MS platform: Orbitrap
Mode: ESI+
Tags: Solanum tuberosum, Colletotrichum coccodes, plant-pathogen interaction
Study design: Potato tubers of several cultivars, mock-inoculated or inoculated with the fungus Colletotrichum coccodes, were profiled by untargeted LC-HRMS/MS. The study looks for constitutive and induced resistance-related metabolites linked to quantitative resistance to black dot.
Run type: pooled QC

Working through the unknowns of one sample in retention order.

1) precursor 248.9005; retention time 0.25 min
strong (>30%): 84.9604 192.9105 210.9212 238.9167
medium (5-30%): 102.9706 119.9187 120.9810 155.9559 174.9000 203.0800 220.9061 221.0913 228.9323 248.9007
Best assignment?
Reads as inorganic or metal-containing ion.

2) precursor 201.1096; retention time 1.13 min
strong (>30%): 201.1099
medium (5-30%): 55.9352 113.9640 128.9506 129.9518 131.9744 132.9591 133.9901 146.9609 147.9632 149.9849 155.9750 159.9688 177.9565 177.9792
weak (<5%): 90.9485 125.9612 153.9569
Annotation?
Reads as inorganic or metal-containing ion.

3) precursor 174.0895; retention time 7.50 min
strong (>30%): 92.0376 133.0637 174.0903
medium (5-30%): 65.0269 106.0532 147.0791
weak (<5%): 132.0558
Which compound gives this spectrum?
Neutral losses: HCN to 147.0791. Low-mass fragments fit 132.0558 C7H6N3+.

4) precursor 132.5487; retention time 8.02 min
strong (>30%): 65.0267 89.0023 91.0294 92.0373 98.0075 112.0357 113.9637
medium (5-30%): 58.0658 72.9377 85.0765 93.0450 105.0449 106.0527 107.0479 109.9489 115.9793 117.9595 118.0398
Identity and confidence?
No annotation.

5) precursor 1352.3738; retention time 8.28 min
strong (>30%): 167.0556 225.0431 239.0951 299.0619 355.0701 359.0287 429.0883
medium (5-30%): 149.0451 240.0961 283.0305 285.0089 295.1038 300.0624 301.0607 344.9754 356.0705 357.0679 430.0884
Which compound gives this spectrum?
Reads as siloxane background ion.

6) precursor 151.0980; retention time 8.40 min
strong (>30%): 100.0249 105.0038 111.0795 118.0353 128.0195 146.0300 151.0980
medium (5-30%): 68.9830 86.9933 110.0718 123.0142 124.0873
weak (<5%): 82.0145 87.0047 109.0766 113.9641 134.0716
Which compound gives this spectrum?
Ion formula C7H11N4+; adduct and structure open. This scan alone may not settle the call. Some main peaks are unassigned, so the spectrum may be mixed.

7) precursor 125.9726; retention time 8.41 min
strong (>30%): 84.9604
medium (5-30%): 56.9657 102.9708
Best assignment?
Reads as inorganic or metal-containing ion.
